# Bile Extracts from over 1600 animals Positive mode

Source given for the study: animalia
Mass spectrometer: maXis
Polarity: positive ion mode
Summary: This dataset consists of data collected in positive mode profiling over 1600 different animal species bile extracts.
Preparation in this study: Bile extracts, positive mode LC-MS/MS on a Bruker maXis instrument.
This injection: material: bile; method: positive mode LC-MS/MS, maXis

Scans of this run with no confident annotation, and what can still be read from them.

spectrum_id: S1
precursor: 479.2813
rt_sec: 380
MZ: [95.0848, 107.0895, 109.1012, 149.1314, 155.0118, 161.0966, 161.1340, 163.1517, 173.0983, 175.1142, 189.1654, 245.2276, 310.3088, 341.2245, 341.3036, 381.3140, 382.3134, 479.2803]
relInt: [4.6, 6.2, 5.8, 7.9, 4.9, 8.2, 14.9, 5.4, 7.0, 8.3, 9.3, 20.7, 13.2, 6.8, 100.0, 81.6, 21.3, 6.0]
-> Small ions: 149.1314 C11H17+, 109.1012 C8H13+. No confident formula. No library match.

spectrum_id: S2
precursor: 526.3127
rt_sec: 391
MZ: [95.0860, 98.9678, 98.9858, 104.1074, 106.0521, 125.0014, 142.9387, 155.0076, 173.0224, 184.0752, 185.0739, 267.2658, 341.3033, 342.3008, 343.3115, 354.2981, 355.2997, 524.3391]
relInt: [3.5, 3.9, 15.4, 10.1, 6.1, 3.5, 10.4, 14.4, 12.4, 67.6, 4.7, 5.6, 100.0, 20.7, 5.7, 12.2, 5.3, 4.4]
annotation: [null, null, null, "C5H14NO+", null, null, null, null, null, "C12H10NO+", null, null, "C21H41O3+ (loss of C3H8NO6P)", "C20H40NO3+ (loss of C4H9O6P)", null, "C21H40NO3+ (loss of C3H9O6P)", null, null]
-> Tentatively the lipid LPS 18:0 (C24H48NO9P, [M+H]+).

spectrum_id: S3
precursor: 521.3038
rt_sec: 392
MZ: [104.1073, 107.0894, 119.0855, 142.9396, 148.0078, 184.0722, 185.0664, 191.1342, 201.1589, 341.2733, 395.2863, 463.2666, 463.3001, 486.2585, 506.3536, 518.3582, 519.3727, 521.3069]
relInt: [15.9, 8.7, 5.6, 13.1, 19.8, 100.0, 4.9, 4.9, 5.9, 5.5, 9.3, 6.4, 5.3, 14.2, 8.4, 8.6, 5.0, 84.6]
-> Small ions: 119.0855 C9H11+, 104.1073 C5H14NO+. Possible markers: 104.1073 (choline). No confident formula. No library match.

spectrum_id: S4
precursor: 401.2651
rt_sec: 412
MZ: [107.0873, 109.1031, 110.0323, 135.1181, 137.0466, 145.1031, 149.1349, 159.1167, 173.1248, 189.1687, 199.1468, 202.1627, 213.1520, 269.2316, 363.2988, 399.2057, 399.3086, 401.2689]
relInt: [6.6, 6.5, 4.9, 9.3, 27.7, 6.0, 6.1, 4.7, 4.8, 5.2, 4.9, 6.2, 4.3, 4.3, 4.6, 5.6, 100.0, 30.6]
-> Tentative composition C25H37O4+. A better scan would help confirm this. Some main peaks are unassigned, so the spectrum may be mixed.

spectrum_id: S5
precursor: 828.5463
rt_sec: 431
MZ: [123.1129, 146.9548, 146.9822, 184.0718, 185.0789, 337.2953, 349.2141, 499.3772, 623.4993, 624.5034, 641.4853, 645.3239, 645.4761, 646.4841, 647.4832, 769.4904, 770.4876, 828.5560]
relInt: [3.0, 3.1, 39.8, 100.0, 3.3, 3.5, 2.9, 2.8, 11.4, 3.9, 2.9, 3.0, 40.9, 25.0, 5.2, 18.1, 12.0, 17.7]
annotation: [null, null, "C2H5NaO4P+", "C9H12O4+•", null, null, null, null, null, null, null, null, null, null, null, null, "C43H72NaO8P+•", "precursor"]
-> Tentative composition C46H80NNaO8P+. Likely class: Glycerophospholipids.

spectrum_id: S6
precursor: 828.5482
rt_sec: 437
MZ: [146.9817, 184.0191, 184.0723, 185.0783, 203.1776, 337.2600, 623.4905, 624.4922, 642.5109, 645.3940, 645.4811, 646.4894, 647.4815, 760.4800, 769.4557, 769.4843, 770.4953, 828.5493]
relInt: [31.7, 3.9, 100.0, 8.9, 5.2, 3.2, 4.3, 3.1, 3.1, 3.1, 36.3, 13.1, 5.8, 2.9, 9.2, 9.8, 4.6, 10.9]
annotation: ["C2H5NaO4P+", null, null, null, null, null, null, null, null, null, null, null, null, null, null, null, null, "precursor"]
-> Tentative composition C46H80NNaO8P+. Likely class: Glycerophospholipids.

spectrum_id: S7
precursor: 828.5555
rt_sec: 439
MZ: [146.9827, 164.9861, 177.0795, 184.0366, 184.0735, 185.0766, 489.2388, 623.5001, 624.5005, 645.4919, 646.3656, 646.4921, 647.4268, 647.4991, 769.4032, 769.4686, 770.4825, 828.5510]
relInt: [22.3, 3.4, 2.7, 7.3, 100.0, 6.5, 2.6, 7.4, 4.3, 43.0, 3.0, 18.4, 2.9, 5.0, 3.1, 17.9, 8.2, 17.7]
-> Tentative composition C46H80NNaO8P+. Likely class: Glycerophospholipids.

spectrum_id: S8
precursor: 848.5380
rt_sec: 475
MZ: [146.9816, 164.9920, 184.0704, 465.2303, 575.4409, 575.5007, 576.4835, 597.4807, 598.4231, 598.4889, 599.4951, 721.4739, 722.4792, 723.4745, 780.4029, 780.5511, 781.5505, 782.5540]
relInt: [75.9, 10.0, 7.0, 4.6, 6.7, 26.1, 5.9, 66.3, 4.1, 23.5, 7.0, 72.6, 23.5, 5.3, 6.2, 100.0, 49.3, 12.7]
annotation: ["C2H5NaO4P+", "C2H7NaO5P+", null, null, null, null, "C32H66NO7+", null, null, "C33H70NNaO4P+", null, "C39H71NaO8P+ (loss of C6H9NO2)", null, null, null, null, null, null]
-> Tentative composition C45H80NNaO10P+. Another ion of the same compound would help confirm this.

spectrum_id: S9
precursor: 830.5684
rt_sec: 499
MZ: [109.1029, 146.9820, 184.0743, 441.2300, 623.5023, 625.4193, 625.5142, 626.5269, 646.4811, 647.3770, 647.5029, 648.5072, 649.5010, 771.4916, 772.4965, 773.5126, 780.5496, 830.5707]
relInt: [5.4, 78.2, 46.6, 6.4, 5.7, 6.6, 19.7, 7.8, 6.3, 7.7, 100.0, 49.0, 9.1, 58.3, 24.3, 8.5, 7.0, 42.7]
annotation: [null, "C2H5NaO4P+", null, null, null, null, null, null, null, null, null, null, null, "C43H73NaO8P+ (loss of C3H9N)", null, null, null, "precursor"]
-> Ion C46H82NNaO8P+, likely [M+Na]+ of C46H82NO8P; structure open. Likely class: Glycerophospholipids.

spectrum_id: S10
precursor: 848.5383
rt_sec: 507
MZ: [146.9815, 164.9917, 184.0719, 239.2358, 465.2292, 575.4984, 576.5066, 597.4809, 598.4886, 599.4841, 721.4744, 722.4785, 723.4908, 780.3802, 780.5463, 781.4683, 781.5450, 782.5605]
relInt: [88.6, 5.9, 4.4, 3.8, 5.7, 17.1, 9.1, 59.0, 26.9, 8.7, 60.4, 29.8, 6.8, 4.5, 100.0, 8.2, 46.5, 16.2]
annotation: ["C2H5NaO4P+", "C2H7NaO5P+", null, null, null, "C35H68NaO4+", null, null, null, null, "C39H71NaO8P+ (loss of C6H9NO2)", null, null, null, null, null, null, null]
-> Tentative composition C45H80NNaO10P+. Another ion of the same compound would help confirm this.

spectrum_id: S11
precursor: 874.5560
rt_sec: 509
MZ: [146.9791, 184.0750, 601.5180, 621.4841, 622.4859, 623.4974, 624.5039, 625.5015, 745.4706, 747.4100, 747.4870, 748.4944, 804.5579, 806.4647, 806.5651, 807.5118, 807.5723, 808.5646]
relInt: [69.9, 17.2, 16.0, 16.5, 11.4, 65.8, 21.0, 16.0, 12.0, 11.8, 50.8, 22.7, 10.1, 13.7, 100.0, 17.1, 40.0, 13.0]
annotation: ["C3HNO6+•", "C12H10NO+", null, null, null, null, null, null, null, "C38H63NNaO10P+•", null, null, null, null, null, null, "C46H82NO8P+•", null]
-> Tentative composition C47H82NNaO10P+. Another ion of the same compound would help confirm this.

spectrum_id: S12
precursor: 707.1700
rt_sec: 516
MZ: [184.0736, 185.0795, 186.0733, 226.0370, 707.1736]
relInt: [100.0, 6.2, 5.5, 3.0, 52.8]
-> Reads as siloxane background ion. A better scan would help confirm this.

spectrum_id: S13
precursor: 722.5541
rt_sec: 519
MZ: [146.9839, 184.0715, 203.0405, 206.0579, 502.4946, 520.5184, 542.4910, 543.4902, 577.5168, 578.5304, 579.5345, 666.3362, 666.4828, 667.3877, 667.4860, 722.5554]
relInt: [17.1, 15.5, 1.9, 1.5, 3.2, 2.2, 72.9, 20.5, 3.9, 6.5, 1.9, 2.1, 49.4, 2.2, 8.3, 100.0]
annotation: [null, null, null, null, null, null, "C34H65NNaO2+ (loss of C6H12O6)", null, null, null, null, null, null, null, null, "precursor"]
-> Ion C40H77NNaO8+, likely [M+Na]+ of C40H77NO8; structure open.

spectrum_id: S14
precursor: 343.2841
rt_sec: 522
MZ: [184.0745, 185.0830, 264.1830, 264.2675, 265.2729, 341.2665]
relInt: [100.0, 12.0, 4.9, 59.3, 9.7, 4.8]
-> Candidate ion formulas, none certain: C21H35N4+ (score 0.10, explains 62%). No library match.

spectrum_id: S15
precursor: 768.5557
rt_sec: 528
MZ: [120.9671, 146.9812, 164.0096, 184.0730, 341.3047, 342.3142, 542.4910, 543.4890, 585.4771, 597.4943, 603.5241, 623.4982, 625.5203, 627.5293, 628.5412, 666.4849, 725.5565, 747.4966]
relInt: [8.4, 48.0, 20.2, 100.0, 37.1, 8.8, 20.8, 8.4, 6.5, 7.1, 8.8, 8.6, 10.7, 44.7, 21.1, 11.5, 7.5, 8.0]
annotation: [null, null, "C4H7NO4P+", "C5H15NO4P+", "C21H41O3+", "C24H40N+", "C36H64NO2+", null, null, null, null, "C34H72O7P+ (loss of C9H7NO)", "C41H69O4+ (loss of C2H10NO4P)", null, "C37H75NO4P+ (loss of C6H4O4)", "C38H69NO6P+ (loss of C5H10O2)", null, null]
-> Tentative composition C43H79NO8P+. Likely class: Glycerophospholipids.

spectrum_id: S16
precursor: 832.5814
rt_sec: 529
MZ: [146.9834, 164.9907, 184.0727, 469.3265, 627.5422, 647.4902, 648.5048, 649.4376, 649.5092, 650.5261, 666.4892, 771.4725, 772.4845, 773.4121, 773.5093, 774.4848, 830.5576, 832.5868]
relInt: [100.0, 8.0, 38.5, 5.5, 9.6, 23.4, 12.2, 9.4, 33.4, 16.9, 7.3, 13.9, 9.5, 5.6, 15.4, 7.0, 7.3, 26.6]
annotation: ["C4H4O4P+", null, "C5H15NO4P+", "C23H50O7P+", null, null, null, null, null, null, null, null, null, null, "C45H74O8P+ (loss of C3H9N)", null, null, "precursor"]
-> Ion C48H83NO8P+, likely [M+H]+ of C48H82NO8P; structure open. Likely class: Glycerophospholipids.

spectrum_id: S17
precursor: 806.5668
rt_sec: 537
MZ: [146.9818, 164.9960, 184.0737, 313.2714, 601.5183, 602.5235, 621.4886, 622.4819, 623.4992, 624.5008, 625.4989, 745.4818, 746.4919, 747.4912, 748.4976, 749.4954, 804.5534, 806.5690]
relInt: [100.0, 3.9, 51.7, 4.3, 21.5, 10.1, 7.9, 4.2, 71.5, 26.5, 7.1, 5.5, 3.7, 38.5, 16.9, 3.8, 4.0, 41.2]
annotation: ["C2H5NaO4P+", null, null, "C19H37O3+", null, null, "C41H65O4+ (loss of C3H17NNaO4P)", null, null, null, null, null, null, "C41H73NaO8P+ (loss of C3H9N)", null, null, null, "precursor"]
-> Tentative composition C44H82NNaO8P+. Likely class: Glycerophospholipids.

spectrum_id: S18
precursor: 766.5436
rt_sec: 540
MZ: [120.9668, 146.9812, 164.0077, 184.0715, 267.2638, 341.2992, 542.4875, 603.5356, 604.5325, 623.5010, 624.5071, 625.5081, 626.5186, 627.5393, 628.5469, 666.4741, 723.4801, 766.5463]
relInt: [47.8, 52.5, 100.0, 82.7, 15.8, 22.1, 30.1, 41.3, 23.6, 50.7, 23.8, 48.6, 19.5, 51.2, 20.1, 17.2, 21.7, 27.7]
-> No confident formula. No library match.

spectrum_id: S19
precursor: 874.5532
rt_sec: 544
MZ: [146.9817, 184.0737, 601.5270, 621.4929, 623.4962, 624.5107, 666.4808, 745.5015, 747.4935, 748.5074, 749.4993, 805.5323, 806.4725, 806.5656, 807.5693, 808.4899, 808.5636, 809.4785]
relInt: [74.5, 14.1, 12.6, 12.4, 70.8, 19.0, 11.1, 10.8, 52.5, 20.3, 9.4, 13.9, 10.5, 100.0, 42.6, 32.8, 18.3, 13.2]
annotation: ["C2H5NaO4P+", null, null, null, null, null, null, null, null, null, null, null, null, null, null, null, null, null]
-> Tentative composition C47H82NNaO10P+. Another ion of the same compound would help confirm this.

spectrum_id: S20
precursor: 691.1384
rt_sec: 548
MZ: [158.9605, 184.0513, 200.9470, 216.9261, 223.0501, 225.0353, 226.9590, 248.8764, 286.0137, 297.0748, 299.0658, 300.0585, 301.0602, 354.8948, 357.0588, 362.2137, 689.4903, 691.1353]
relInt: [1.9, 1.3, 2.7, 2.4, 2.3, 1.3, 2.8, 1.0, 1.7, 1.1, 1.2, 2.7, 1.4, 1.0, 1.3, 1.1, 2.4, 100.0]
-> Reads as inorganic or metal-containing ion. A better scan would help confirm this.

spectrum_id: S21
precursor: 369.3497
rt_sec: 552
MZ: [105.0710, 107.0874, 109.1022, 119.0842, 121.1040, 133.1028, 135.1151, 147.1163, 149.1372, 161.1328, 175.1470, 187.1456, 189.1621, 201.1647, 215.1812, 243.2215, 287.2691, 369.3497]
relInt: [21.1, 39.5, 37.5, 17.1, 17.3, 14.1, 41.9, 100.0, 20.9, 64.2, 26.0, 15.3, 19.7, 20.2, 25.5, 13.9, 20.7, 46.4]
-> Composition C27H45+; not identified further.

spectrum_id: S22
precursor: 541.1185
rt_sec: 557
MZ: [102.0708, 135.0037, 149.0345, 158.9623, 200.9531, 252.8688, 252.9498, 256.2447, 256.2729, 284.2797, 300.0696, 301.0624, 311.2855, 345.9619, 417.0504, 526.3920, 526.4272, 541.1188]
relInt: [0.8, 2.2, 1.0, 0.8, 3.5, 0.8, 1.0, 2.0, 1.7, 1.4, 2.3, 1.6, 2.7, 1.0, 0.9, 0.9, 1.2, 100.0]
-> Reads as siloxane background ion. A better scan would help confirm this.

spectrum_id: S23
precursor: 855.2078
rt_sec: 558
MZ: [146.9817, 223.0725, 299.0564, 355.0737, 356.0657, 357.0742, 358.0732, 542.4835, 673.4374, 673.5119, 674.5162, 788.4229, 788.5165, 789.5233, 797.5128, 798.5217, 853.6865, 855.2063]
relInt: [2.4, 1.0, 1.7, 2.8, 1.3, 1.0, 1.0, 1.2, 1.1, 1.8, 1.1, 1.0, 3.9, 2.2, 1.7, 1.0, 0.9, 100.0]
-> Tentative composition C42H40NaO18+.

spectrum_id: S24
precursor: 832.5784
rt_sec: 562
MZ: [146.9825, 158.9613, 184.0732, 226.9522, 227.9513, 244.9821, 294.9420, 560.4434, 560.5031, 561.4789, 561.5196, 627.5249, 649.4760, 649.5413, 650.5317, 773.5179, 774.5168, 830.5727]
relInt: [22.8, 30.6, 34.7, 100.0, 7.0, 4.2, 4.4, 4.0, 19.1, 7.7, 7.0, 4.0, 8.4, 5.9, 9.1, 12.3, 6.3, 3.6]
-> Tentative composition C48H83NO8P+. A better scan would help confirm this. Some main peaks are unassigned, so the spectrum may be mixed.

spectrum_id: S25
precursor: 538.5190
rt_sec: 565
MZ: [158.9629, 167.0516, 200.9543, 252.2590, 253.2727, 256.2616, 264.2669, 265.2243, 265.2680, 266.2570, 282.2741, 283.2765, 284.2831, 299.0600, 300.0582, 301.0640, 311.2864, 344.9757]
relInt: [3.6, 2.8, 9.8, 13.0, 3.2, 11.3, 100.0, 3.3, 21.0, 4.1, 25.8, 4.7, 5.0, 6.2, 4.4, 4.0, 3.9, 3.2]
annotation: [null, null, null, null, null, "C16H34NO+", "C18H34N+", null, null, null, null, null, null, null, null, null, null, null]
-> Tentatively the lipid Cer 34:1;O2 (C34H67NO3, [M+H]+). A better scan would help confirm this.
